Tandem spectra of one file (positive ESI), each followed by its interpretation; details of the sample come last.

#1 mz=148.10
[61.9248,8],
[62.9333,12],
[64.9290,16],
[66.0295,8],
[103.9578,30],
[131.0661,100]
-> Reads as inorganic or metal-containing ion. This scan alone may not settle the call. (p = 0.78). tR 1140 s.

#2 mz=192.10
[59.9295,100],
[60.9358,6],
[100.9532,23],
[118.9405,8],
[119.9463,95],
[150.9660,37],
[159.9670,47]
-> Reads as inorganic or metal-containing ion. This scan alone may not settle the call. (p = 0.78). tR 1140 s.

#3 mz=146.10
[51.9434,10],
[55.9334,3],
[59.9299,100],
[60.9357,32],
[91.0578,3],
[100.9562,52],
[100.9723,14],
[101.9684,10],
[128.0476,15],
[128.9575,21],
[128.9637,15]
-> Reads as inorganic or metal-containing ion. (p = 0.80). tR 1141 s.

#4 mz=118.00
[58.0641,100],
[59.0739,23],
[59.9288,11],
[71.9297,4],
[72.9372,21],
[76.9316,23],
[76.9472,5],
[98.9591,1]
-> Reads as inorganic or metal-containing ion. This scan alone may not settle the call. (p = 0.78). tR 1141 s.

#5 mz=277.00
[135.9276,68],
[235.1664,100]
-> Reads as inorganic or metal-containing ion. This scan alone may not settle the call. (p = 0.78). tR 1141 s.

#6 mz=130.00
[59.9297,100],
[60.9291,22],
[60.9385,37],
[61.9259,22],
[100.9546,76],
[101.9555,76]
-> Reads as inorganic or metal-containing ion. (p = 0.80). tR 1141 s.

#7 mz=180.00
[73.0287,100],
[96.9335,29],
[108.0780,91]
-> Reads as inorganic or metal-containing ion. This scan alone may not settle the call. (p = 0.78). tR 1141 s.

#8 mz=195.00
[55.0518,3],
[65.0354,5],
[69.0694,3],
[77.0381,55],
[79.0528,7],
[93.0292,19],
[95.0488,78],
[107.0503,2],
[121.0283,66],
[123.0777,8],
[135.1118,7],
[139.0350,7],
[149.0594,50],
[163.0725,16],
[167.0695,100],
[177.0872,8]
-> No confident formula. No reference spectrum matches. tR 1142 s.

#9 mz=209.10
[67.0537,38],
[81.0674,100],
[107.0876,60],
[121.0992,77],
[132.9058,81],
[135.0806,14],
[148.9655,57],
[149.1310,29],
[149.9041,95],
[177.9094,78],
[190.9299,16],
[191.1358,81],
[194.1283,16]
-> Reads as inorganic or metal-containing ion. This scan alone may not settle the call. (p = 0.78). tR 1142 s.

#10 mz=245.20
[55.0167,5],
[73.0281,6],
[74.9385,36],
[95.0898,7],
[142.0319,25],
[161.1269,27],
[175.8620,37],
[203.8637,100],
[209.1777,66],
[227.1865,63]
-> Reads as inorganic or metal-containing ion. This scan alone may not settle the call. (p = 0.78). tR 1142 s.

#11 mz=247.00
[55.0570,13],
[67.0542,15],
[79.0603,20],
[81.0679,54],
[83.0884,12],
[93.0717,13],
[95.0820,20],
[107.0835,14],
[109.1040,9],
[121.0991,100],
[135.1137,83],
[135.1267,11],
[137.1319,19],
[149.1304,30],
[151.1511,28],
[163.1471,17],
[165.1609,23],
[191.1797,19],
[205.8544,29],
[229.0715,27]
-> Reads as inorganic or metal-containing ion. This scan alone may not settle the call. (p = 0.78). tR 1142 s.

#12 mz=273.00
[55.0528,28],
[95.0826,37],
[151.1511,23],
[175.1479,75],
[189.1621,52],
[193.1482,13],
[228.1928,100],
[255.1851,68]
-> Reads as inorganic or metal-containing ion. This scan alone may not settle the call. (p = 0.78). tR 1142 s.

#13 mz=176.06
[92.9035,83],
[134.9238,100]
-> Reads as inorganic or metal-containing ion. This scan alone may not settle the call. (p = 0.78). tR 1142 s.

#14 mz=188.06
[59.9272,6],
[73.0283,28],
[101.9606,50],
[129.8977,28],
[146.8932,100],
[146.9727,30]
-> Reads as inorganic or metal-containing ion. (p = 0.80). tR 1143 s.

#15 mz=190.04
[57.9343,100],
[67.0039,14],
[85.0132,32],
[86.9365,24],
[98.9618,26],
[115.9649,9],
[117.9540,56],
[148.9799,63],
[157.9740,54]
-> Reads as inorganic or metal-containing ion. This scan alone may not settle the call. (p = 0.78). tR 1143 s.

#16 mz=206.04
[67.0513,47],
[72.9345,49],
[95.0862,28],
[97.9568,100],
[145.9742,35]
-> Reads as inorganic or metal-containing ion. This scan alone may not settle the call. (p = 0.78). tR 1143 s.

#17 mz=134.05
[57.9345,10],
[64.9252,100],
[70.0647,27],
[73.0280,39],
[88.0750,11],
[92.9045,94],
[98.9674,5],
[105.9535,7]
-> Reads as inorganic or metal-containing ion. This scan alone may not settle the call. (p = 0.78). tR 1143 s.

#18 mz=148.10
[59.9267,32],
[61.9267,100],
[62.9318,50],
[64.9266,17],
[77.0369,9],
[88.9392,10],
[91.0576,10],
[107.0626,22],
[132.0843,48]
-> Reads as inorganic or metal-containing ion. This scan alone may not settle the call. (p = 0.78). tR 1143 s.

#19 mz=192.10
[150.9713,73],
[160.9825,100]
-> Reads as inorganic or metal-containing ion. This scan alone may not settle the call. (p = 0.78). tR 1143 s.

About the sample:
Sample origin: Mus musculus
Mass spectrometer: ABI Sciex 5600 TripleTOF
Preparation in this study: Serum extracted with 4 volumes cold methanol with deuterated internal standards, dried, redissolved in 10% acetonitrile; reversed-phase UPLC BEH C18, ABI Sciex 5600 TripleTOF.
Sample metadata: material: serum; treatment: none (chow diet); genotype: Ahr heterozygous (Ahr+/-); chromatography: Reversed phase; ACQUITY UPLC BEH C18 (100 x 2.1mm,1.7um)
Study: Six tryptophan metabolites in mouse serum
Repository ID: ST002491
